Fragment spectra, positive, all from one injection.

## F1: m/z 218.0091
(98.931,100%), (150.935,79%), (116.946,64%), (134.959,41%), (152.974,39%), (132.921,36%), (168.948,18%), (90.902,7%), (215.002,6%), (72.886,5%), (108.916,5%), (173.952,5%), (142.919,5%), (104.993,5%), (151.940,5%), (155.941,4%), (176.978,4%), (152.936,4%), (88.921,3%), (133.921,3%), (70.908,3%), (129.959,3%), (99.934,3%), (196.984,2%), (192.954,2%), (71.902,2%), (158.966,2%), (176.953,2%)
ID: Likely inorganic or metal-containing ion. Estimated probability 0.80. RT 19 s.

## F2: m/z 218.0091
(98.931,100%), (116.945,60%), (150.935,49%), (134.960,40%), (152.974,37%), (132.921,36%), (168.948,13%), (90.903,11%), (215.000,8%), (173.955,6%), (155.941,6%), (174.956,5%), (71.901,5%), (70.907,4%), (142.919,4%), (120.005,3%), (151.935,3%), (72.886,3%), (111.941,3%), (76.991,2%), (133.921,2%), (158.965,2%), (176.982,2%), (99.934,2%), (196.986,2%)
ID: Likely inorganic or metal-containing ion. Estimated probability 0.80. RT 94 s.

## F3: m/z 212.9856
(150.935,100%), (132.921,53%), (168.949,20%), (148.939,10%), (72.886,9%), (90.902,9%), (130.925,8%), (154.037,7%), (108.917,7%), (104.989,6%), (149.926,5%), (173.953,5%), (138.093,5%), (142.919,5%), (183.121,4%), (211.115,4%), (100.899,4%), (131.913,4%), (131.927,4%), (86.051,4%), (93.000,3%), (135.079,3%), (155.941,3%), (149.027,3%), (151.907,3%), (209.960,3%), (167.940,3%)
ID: Likely inorganic or metal-containing ion. Estimated probability 0.80. RT 53 s.

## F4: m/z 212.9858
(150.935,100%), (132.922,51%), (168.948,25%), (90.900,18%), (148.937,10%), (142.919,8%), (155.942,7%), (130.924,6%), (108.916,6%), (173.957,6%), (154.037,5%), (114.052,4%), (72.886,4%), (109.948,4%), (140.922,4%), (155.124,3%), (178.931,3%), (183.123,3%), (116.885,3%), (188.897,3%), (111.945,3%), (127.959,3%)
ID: Likely inorganic or metal-containing ion. Estimated probability 0.80. RT 20 s.

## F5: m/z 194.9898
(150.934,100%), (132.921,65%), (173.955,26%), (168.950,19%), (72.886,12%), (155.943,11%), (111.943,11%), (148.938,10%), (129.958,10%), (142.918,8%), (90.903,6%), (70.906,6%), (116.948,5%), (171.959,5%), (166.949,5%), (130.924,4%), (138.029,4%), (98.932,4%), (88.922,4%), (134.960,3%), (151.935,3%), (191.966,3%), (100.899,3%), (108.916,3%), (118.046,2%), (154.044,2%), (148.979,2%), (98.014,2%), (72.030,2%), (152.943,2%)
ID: Likely inorganic or metal-containing ion. Estimated probability 0.80. RT 38 s.

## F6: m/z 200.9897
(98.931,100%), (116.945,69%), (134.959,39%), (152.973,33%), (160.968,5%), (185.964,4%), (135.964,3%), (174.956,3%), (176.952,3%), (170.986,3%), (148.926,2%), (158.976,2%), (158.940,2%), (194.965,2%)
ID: Likely inorganic or metal-containing ion. Estimated probability 0.80. RT 98 s.

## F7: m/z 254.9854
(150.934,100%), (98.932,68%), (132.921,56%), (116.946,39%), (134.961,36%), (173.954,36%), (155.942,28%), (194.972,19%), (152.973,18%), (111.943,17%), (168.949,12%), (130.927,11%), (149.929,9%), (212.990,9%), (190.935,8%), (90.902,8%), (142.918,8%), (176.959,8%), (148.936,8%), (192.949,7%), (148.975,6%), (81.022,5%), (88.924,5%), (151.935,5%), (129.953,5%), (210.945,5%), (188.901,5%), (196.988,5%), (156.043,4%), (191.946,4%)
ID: Likely inorganic or metal-containing ion. Estimated probability 0.80. RT 28 s.

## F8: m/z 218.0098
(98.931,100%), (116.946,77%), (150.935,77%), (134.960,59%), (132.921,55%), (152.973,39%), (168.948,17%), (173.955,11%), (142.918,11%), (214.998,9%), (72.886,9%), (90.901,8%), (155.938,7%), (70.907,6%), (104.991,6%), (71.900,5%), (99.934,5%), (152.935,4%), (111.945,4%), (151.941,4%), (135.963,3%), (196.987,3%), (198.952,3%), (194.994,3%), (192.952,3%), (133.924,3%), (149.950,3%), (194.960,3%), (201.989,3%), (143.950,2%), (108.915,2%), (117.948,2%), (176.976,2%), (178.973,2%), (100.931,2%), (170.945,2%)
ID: Likely inorganic or metal-containing ion. Estimated probability 0.80. RT 61 s.

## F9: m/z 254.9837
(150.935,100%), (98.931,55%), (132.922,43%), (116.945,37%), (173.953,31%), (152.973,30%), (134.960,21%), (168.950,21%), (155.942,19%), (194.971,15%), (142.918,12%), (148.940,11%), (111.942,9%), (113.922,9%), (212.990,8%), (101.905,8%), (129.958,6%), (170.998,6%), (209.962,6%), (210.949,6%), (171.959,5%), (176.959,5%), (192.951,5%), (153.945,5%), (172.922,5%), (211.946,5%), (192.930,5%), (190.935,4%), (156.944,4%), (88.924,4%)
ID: Likely inorganic or metal-containing ion. Estimated probability 0.80. RT 61 s.

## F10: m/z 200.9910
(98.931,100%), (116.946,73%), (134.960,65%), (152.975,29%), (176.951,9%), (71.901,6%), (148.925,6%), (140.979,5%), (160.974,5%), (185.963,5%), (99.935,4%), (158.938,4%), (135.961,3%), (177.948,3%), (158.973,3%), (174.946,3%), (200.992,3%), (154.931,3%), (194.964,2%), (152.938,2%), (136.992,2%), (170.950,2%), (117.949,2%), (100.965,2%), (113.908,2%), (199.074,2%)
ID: Likely inorganic or metal-containing ion. Estimated probability 0.80. RT 23 s.

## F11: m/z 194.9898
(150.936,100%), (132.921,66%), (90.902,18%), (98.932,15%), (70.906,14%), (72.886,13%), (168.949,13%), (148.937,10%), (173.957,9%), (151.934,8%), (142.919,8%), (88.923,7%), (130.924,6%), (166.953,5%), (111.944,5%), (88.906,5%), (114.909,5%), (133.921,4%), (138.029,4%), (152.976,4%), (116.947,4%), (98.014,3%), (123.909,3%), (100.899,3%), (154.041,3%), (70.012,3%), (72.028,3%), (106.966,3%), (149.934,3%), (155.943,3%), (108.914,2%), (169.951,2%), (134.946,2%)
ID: Likely inorganic or metal-containing ion. Estimated probability 0.80. RT 74 s.

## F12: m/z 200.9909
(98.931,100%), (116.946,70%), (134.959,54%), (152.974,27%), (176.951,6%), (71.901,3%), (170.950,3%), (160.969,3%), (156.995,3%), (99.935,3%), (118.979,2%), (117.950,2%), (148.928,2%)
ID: Likely inorganic or metal-containing ion. Estimated probability 0.80. RT 68 s.

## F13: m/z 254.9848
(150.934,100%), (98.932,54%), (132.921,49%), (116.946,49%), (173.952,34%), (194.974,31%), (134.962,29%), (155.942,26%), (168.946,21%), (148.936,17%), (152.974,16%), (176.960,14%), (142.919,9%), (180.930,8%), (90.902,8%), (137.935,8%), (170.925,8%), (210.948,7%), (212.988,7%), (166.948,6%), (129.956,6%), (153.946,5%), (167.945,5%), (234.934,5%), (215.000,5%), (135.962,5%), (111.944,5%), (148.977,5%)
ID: Likely inorganic or metal-containing ion. Estimated probability 0.80. RT 110 s.

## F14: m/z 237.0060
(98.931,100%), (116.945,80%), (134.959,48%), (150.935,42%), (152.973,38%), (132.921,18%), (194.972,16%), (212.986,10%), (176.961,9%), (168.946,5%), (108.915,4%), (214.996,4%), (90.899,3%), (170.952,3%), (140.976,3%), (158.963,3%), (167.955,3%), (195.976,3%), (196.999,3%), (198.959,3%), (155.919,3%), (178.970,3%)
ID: Likely inorganic or metal-containing ion. Estimated probability 0.80. RT 91 s.

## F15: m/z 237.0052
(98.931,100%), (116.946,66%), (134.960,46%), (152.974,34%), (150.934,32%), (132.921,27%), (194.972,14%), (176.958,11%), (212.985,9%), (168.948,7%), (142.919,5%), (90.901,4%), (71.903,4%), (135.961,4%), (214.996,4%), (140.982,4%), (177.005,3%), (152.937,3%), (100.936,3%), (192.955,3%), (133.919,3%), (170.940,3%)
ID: Likely inorganic or metal-containing ion. Estimated probability 0.80. RT 54 s.

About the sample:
Instrument: impact HD
Study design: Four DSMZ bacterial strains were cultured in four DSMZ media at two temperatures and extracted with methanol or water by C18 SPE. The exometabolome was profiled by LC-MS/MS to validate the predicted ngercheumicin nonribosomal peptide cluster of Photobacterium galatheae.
Run type: blank
Study: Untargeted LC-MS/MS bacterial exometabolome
Keywords: Natural products
